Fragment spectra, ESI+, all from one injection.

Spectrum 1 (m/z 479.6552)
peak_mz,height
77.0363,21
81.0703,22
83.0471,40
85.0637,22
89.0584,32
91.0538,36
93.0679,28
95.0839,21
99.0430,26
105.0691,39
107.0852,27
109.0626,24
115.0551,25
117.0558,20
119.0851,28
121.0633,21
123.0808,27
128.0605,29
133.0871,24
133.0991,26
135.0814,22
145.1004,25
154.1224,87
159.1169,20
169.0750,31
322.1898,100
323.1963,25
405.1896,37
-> By mass alone: 154.1224 C9H16NO+, 123.0808 C8H11O+, 107.0852 C8H11+. No confident formula. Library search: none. Retention 367 s.

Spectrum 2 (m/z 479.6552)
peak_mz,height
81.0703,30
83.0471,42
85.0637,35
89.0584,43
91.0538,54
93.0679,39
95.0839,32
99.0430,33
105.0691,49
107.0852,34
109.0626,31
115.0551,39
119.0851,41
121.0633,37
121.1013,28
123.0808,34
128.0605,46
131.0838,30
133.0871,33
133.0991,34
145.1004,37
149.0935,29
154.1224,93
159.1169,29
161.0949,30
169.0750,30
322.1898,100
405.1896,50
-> By mass alone: 154.1224 C9H16NO+, 123.0808 C8H11O+, 107.0852 C8H11+. No confident formula. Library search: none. Retention 367 s.

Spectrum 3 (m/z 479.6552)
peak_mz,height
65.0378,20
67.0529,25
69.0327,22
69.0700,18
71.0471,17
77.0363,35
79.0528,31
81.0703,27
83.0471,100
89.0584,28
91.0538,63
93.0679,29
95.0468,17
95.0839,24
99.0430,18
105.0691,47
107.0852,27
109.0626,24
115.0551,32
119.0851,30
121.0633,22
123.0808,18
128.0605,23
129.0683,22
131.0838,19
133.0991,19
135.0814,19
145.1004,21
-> By mass alone: 123.0808 C8H11O+, 107.0852 C8H11+, 81.0703 C6H9+. No confident formula. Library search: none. Retention 367 s.

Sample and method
Species named by the depositors: Water
Study design: Inter-laboratory trial for non-target analysis of passive sampler extracts from a drinking water treatment plant. Extracts from source river water and treated drinking water (2 or 4 day exposure), a procedural blank and internal standards were analysed by many laboratories with a pre-defined and an in-house LC-HRMS method.
Run details: method: in-house method, reversed-phase LC-HRMS; material: river water passive sampler extract
